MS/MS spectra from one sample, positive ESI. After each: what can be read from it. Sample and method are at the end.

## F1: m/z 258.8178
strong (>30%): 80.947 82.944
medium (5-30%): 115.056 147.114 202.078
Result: Reads as inorganic or metal-containing ion. Retention 18.8 min.

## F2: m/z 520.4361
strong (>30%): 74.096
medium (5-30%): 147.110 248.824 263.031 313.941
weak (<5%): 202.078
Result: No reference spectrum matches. Tentative formulas, best first: C32H58NO4+ (51% of fragment height). Small ions: 74.096 C4H12N+. Retention 18.8 min.

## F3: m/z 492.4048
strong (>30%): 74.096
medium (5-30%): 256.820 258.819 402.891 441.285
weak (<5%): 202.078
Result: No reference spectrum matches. Tentative formulas, best first: C30H54NO4+ (48% of fragment height). Small ions: 74.096 C4H12N+. Retention 18.8 min.

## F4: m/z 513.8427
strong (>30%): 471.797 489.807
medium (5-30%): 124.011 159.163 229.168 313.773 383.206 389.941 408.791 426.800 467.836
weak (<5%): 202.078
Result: Reads as inorganic or metal-containing ion. Retention 18.8 min.

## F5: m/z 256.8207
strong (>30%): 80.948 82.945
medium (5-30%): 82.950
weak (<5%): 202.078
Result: Reads as inorganic or metal-containing ion. Retention 18.8 min.

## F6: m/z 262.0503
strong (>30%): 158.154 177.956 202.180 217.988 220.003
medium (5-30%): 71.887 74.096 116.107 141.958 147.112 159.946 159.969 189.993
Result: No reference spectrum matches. Formula: undetermined. Neutral losses: C3H6 to 220.003. Retention 18.8 min.

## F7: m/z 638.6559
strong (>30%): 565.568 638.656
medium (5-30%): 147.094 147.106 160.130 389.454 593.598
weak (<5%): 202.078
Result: Reads as inorganic or metal-containing ion. Retention 18.7 min.

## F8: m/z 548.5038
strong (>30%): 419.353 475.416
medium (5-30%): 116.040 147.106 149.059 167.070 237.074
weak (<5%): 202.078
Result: The ion is C35H66NO3+. A better scan would help confirm this. Retention 18.8 min.

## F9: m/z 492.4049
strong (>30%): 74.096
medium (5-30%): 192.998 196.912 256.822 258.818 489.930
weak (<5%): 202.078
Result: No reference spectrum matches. Tentative formulas, best first: C30H54NO4+ (41% of fragment height). Small ions: 74.096 C4H12N+. Retention 18.7 min.

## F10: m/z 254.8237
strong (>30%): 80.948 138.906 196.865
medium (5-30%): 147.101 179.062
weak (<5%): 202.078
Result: Likely salt cluster ion: Cl4Na5+. Retention 18.8 min.

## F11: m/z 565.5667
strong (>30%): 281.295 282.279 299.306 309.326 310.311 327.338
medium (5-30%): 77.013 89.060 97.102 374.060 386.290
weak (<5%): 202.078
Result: Likely N-[2-(hexadecanoylamino)ethyl]octadecanamide, CCCCCCCCCCCCCCCCCC(=O)NCCNC(=O)CCCCCCCCCCCCCCC or a close isomer (C36H72N2O2, [M+H]+). Retention 18.8 min.

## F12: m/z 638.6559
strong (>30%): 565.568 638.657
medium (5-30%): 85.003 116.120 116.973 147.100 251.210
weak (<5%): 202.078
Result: Reads as inorganic or metal-containing ion. Retention 18.8 min.

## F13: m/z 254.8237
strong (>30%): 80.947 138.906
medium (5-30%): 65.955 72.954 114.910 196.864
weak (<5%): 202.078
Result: Likely salt cluster ion: Cl4Na5+. Retention 18.7 min.

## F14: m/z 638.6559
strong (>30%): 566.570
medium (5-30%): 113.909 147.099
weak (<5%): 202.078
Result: Reads as inorganic or metal-containing ion. A better scan would help confirm this. Retention 18.8 min.

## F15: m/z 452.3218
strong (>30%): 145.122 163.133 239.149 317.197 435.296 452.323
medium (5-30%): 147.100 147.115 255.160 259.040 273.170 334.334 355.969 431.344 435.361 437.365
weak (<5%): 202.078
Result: Best ion formula, uncertain: C22H46NO8+. Retention 18.8 min.

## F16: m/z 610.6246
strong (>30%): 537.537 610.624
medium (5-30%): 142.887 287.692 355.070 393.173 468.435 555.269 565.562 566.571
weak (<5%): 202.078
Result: Reads as inorganic or metal-containing ion. Retention 18.7 min.

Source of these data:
MS platform: Orbitrap ID-X
This injection: run type: pooled QC; method: reverse phase, positive mode, MS/MS without DDA, Orbitrap ID-X
Dataset: Komagataella phaffii lipids RP IDX
Keywords: yeast, RP, lipids
